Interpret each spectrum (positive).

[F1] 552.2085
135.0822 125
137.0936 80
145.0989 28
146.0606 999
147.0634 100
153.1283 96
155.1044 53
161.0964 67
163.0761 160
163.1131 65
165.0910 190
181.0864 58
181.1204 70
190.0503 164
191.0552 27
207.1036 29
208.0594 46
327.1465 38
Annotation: Best ion formula, uncertain: C26H34NO12+. Eluted at 4.2 min.
Annotated peaks: m/z 190.0503 C10H8NO3+; m/z 181.0864 C10H13O3+; m/z 165.0910 C10H13O2+; m/z 163.1131 C11H15O+; m/z 163.0761 C10H11O2+; m/z 161.0964 C11H13O+; m/z 153.1283 C10H17O+; m/z 146.0606 C9H8NO+

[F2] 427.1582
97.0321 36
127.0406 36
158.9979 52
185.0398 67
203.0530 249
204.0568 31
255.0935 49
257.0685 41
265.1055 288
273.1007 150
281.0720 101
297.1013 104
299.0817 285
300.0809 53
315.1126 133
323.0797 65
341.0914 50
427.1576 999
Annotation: C18H28NaO10+; most likely C18H28O10 as [M+Na]+. No structure assigned. Eluted at 3.8 min.

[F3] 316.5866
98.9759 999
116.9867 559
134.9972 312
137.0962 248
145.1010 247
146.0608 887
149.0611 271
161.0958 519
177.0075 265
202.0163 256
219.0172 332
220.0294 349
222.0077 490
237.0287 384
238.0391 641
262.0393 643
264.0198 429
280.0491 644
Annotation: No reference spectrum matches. Formula: undetermined. Eluted at 4.1 min.

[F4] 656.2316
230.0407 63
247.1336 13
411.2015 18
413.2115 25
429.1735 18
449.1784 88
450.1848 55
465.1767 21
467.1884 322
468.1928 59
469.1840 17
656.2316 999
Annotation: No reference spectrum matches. Tentative formulas, best first: C31H39NNaO13+, score 0.28. Eluted at 3.7 min.

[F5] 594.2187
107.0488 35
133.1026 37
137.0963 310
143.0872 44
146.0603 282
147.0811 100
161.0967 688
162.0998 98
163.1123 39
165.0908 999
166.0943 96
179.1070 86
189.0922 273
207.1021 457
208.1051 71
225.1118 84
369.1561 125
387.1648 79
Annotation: Likely CC(=CC=CCC(C)C(O)CC(=O)O)C(=O)OCC1OC(OC2(C(=O)O)CC(=O)Nc3ccccc32)C(O)C(O)C1O or a close isomer (C28H35NO13, [M+H]+). Eluted at 4.1 min.
Annotated peaks: m/z 387.1648 C18H27O9+; m/z 369.1561 C18H25O8+; m/z 207.1021 C12H15O3+; m/z 189.0922 C12H13O2+; m/z 179.1070 C11H15O2+; m/z 165.0908 C10H13O2+; m/z 161.0967 C11H13O+; m/z 147.0811 C10H11O+; m/z 146.0603 C9H8NO+; m/z 137.0963 C9H13O+
Structure candidates for C28H35NO13 [M+H]+, most likely first: CC(=CC=CCC(C)C(O)CC(=O)O)C(=O)OCC1OC(OC2(C(=O)O)CC(=O)Nc3ccccc32)C(O)C(O)C1O 0.74; none of these 0.26

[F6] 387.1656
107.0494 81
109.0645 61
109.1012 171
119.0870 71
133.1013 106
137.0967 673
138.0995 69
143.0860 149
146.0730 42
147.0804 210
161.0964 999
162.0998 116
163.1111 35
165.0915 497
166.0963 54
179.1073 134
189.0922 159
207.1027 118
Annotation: C18H27O9+; most likely C18H26O9 as [M+H]+. No structure assigned. Eluted at 3.6 min.
Annotated peaks: m/z 207.1027 C12H15O3+; m/z 189.0922 C12H13O2+; m/z 179.1073 C11H15O2+; m/z 165.0915 C10H13O2+; m/z 161.0964 C11H13O+; m/z 147.0804 C10H11O+; m/z 143.0860 C11H11+; m/z 137.0967 C9H13O+; m/z 133.1013 C10H13+; m/z 109.1012 C8H13+; m/z 109.0645 C7H9O+; m/z 107.0494 C7H7O+

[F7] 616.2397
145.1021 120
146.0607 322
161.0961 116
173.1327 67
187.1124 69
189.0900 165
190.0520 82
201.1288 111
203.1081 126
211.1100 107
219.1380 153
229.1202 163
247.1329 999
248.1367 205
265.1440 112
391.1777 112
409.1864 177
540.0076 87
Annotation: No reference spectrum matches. Formula: undetermined. Low-mass fragments fit 173.1327 C13H17+, 145.1021 C11H13+. Eluted at 3.7 min.

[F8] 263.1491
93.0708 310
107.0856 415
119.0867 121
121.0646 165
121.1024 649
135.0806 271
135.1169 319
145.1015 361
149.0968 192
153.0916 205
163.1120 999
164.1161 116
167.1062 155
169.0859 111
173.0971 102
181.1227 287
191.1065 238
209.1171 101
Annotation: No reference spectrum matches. Tentative formulas, best first: C12H23O6+, score 0.85. Top candidate: [M+H]+ of C12H22O6. If C12H23O6+: peaks explained: 209.1171 C12H17O3+, 191.1065 C12H15O2+, 181.1227 C11H17O2+, 173.0971 C12H13O+, 169.0859 C9H13O3+, 163.1120 C11H15O+, 153.0916 C9H13O2+, 149.0968 C10H13O+, 145.1015 C11H13+, 135.1169 C10H15+, 135.0806 C9H11O+, 121.1024 C9H13+, 121.0646 C8H9O+, 119.0867 C9H11+, 107.0856 C8H11+, 93.0708 C7H9+. Precursor loses 3 H2O to 209.1171. Eluted at 3.5 min.

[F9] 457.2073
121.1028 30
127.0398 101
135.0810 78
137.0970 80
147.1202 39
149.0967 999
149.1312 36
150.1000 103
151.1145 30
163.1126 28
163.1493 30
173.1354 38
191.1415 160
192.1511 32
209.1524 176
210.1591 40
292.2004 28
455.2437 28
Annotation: Ion formula C22H33O10+; adduct and structure open. This scan alone may not settle the call. Eluted at 3.7 min.
Annotated peaks: m/z 149.0967 C10H13O+; m/z 137.0970 C9H13O+; m/z 135.0810 C9H11O+; m/z 127.0398 C6H7O3+

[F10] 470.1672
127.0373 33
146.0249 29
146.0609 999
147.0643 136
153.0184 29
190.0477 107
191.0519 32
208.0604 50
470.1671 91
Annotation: Best ion formula, uncertain: C21H28NO11+. Eluted at 3.1 min.
Annotated peaks: m/z 470.1671 precursor; m/z 208.0604 C10H10NO4+; m/z 146.0609 C9H8NO+

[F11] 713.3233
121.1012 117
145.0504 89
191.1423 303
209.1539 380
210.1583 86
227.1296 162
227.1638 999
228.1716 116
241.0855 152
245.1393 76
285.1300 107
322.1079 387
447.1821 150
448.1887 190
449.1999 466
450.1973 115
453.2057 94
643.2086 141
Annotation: Best ion formula, uncertain: C31H53O18+. This scan alone may not settle the call. Eluted at 3.5 min.

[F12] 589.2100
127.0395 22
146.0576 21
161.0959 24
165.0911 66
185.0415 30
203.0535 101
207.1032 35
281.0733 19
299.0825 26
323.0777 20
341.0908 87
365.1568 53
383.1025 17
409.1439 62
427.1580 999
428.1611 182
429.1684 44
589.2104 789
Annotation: C24H38NaO15+; most likely C24H38O15 as [M+Na]+. No structure assigned. Eluted at 3.6 min.
Annotated peaks: m/z 589.2104 precursor; m/z 427.1580 C18H28NaO10+; m/z 365.1568 C17H26NaO7+; m/z 203.0535 C6H12NaO6+; m/z 165.0911 C10H13O2+
Structure candidates for C24H38O15 [M+Na]+, most likely first: CC(=CC=CCC(C)C(O)CC(=O)O)C(=O)OCC1OC(OC2(CO)OC(CO)C(O)C2O)C(O)C(O)C1O 0.13; none of these 0.87

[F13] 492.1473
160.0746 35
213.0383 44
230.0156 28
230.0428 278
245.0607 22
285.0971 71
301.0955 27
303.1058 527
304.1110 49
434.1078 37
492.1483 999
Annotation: Best ion formula, uncertain: C21H27NNaO11+. This ion alone may not settle the call. Eluted at 3.1 min.
Annotated peaks: m/z 492.1483 precursor; m/z 303.1058 C11H20NaO8+; m/z 285.0971 C13H17O7+; m/z 245.0607 C17H9O2+; m/z 230.0428 C10H9NNaO4+; m/z 230.0156 C4H8NO10+; m/z 213.0383 C7H10NaO6+; m/z 160.0746 C8H11NNaO+

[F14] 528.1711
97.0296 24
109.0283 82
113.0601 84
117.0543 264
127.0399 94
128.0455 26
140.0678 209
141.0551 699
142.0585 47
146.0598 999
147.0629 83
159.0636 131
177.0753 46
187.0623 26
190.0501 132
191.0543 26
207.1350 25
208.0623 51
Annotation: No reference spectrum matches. Formula: undetermined. Low-mass fragments fit 141.0551 C7H9O3+, 127.0399 C6H7O3+, 117.0543 C5H9O3+, 113.0601 C6H9O2+. Eluted at 3.4 min.

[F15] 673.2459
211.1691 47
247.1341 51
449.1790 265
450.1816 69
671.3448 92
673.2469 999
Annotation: C32H42NaO14+; most likely C32H42O14 as [M+Na]+. No structure assigned. This scan alone may not settle the call. Eluted at 4.0 min.
Annotated peaks: m/z 673.2469 precursor; m/z 449.1790 C21H30NaO9+; m/z 247.1341 C15H19O3+; m/z 211.1691 C13H23O2+
Structure candidates for C32H42O14 [M+Na]+, most likely first: COc1cc(C(O)C(CO)Oc2c(OC)cc(C(O)C(CO)Oc3c(OC)cc(CC(O)CO)cc3OC)cc2OC)ccc1O 0.28; COc1cc(C(O)C(CO)Oc2c(OC)cc(C(O)C(CO)Oc3c(OC)cc(C(C)O)cc3OC)cc2OC)cc(OC)c1O (in silico) 0.04; none of these 0.68

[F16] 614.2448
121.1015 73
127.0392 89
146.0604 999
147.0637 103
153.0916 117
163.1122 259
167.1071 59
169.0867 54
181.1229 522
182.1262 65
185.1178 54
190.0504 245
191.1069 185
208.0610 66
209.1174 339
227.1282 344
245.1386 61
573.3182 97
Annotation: Best ion formula, uncertain: C28H40NO14+. Eluted at 3.9 min.
Annotated peaks: m/z 245.1386 C12H21O5+; m/z 227.1282 C12H19O4+; m/z 209.1174 C12H17O3+; m/z 208.0610 C10H10NO4+; m/z 191.1069 C12H15O2+; m/z 190.0504 C10H8NO3+; m/z 185.1178 C10H17O3+; m/z 181.1229 C11H17O2+; m/z 169.0867 C9H13O3+; m/z 167.1071 C10H15O2+; m/z 163.1122 C11H15O+; m/z 153.0916 C9H13O2+; m/z 146.0604 C9H8NO+; m/z 127.0392 C6H7O3+; m/z 121.1015 C9H13+

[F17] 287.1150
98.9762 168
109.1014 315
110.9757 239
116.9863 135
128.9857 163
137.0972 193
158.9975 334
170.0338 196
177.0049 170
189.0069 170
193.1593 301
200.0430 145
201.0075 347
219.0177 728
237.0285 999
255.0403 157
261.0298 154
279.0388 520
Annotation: Best ion formula, uncertain: C14H15N4O3+. The call may need more than this one scan. Much of the strong signal is not assigned to this ion. Eluted at 3.9 min.

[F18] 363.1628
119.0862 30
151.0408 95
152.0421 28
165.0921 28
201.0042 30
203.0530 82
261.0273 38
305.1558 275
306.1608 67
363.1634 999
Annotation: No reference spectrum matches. Formula: undetermined. Low-mass fragments fit 165.0921 C10H13O2+, 119.0862 C9H11+. Eluted at 3.1 min.

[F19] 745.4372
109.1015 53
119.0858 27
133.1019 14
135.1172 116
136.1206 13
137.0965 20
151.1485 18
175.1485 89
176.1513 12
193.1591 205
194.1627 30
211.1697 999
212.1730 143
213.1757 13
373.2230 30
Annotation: Best ion formula, uncertain: C38H65O14+. Eluted at 4.1 min.
Annotated peaks: m/z 211.1697 C13H23O2+; m/z 193.1591 C13H21O+; m/z 175.1485 C13H19+; m/z 135.1172 C10H15+; m/z 109.1015 C8H13+
Structure candidates for C19H32O7 [2M+H]+, most likely first: CC1=CC(=O)CC(C)(C)C1CCC(C)OC1OC(CO)C(O)C(O)C1O 0.14; none of these 0.86

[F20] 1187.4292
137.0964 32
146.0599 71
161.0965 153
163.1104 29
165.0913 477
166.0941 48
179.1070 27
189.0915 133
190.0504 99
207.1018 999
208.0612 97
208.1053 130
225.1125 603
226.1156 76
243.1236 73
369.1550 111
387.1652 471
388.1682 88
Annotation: Tentatively CC(=CC=CCC(C)C(O)CC(=O)O)C(=O)OCC1OC(OC2(C(=O)O)CC(=O)Nc3ccccc32)C(O)C(O)C1O or a related isomer (C28H35NO13, [2M+H]+). This ion alone may not settle the call. Eluted at 4.1 min.
Annotated peaks: m/z 387.1652 C18H27O9+; m/z 369.1550 C18H25O8+; m/z 243.1236 C12H19O5+; m/z 225.1125 C12H17O4+; m/z 208.0612 C10H10NO4+; m/z 207.1018 C12H15O3+; m/z 190.0504 C10H8NO3+; m/z 189.0915 C12H13O2+; m/z 165.0913 C10H13O2+; m/z 161.0965 C11H13O+; m/z 146.0599 C9H8NO+

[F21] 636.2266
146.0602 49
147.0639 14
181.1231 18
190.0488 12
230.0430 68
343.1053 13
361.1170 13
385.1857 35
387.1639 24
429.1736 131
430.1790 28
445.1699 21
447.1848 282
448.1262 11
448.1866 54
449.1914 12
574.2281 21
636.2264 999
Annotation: Best ion formula, uncertain: C28H39NNaO14+. This ion alone may not settle the call. Eluted at 3.9 min.
Annotated peaks: m/z 636.2264 precursor; m/z 574.2281 C27H37NNaO11+ (CH2O3 lost); m/z 447.1848 C18H32NaO11+; m/z 429.1736 C18H30NaO10+; m/z 387.1639 C16H28NaO9+; m/z 230.0430 C10H9NNaO4+; m/z 190.0488 C8H9NNaO3+; m/z 181.1231 C11H17O2+; m/z 146.0602 C9H8NO+

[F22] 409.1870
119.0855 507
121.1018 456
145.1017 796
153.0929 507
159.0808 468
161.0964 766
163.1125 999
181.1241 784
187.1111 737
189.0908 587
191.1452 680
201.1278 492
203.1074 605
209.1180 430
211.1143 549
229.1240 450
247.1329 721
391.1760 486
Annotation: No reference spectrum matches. Formula: undetermined. Precursor loses H2O to 391.1760, C6H10O5 to 247.1329, C6H12O6 to 229.1240. Low-mass fragments fit 163.1125 C11H15O+, 145.1017 C11H13+, 121.1018 C9H13+, 119.0855 C9H11+. Eluted at 3.9 min.

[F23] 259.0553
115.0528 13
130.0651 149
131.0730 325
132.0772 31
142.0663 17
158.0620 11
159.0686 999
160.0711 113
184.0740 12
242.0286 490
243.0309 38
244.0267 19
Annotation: Best ion formula, uncertain: C10H12FN2O3S+. Eluted at 4.0 min.
Annotated peaks: m/z 242.0286 C10H9FNO3S+ (NH3 lost); m/z 159.0686 C10H9NO+•; m/z 131.0730 C9H9N+•; m/z 130.0651 C9H8N+

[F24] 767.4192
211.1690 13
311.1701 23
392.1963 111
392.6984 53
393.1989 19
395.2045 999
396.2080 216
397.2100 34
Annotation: Best ion formula, uncertain: C38H64NaO14+. This ion alone may not settle the call. Eluted at 4.1 min.
Annotated peaks: m/z 395.2045 C19H32NaO7+

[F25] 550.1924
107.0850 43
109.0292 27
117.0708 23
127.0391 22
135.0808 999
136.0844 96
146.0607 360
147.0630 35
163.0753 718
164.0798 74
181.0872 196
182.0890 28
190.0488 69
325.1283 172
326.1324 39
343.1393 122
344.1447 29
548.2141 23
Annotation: Best ion formula, uncertain: C26H32NO12+. Eluted at 4.2 min.
Annotated peaks: m/z 343.1393 C16H23O8+; m/z 325.1283 C16H21O7+; m/z 181.0872 C10H13O3+; m/z 163.0753 C10H11O2+; m/z 146.0607 C9H8NO+; m/z 135.0808 C9H11O+; m/z 107.0850 C8H11+

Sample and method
Source given for the study: food metagenome
Mass spectrometer: maXis
Run details: material: Walnuts; setting: solid material, frozen; extract: ethanol-water (19:1); method: C18 reverse phase UHPLC, ESI positive, Bruker maXis impact HD; food category: food_source_plant
Project: GFOP - Food - Beverage - Data set 1
MassIVE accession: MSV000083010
